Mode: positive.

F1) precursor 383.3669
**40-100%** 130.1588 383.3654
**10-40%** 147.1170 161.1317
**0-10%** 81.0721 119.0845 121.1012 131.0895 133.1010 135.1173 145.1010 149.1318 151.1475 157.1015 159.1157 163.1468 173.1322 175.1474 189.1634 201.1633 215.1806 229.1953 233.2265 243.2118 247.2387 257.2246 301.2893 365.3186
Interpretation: Fragments with one fitting formula: 157.1015 C12H13+, 147.1170 C11H15+, 135.1173 C10H15+, 133.1010 C10H13+, 130.1588 C8H20N+. It comes off at 11.2 min.

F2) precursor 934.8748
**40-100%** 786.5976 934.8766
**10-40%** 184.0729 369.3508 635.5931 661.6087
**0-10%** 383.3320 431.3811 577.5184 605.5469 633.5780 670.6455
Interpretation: The ion is C59H116NO6+. It comes off at 11.4 min.

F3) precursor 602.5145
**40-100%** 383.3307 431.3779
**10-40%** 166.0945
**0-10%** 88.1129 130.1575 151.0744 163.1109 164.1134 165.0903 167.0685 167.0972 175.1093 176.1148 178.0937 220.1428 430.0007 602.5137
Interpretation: Tentative composition C38H68NO4+. (p = 0.55). It comes off at 11.4 min.
Fragment ions: 602.5137 = C38H68NO4+ precursor; 431.3779 = C28H49NO2+•; 383.3307 = C27H43O+; 165.0903 = C10H13O2+; 88.1129 = C5H14N+

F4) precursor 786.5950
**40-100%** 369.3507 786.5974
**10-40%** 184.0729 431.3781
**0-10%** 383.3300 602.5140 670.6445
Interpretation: Tentative composition C44H85NO8P+. Likely class: Glycerophospholipids. A better scan would help confirm this. (p = 0.81). It comes off at 11.4 min.
Fragment ions: 786.5974 = C44H85NO8P+ precursor; 383.3300 = C27H43O+; 369.3507 = C27H45+; 184.0729 = C5H15NO4P+

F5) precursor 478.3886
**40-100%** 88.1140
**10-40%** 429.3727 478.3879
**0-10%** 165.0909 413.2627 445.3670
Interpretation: Tentative composition C29H52NO4+. Much of the strong signal is not assigned to this ion. It comes off at 11.3 min.

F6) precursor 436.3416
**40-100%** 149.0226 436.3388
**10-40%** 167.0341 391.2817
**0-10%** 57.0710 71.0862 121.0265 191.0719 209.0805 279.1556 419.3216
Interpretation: Ion C26H46NO4+, likely [M+NH4]+ of C26H42O4; structure open. Likely class: Benzene and substituted derivatives. A better scan would help confirm this. (p = 0.87). It comes off at 11.5 min.
Fragment ions: 436.3388 = C26H46NO4+ precursor; 391.2817 = C24H39O4+; 167.0341 = C8H7O4+; 149.0226 = C8H5O3+

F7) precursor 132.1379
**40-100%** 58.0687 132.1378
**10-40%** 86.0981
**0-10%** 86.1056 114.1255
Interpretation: Tentative composition C7H18NO+. The call may need more than this one scan. It comes off at 11.3 min.

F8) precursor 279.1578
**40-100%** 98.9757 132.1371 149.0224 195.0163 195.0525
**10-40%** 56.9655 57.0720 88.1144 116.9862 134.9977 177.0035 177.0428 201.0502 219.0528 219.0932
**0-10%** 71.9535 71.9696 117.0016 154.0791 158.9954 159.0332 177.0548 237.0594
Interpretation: The ion is C16H23O4+. May be an in-source fragment. Much of the strong signal is not assigned to this ion. It comes off at 11.3 min.

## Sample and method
Species: Homo sapiens
Run details: material: plasma
Study: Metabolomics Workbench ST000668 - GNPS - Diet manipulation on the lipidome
Tags: Metabolomics Workbench, ST000668, MS analysis
Repository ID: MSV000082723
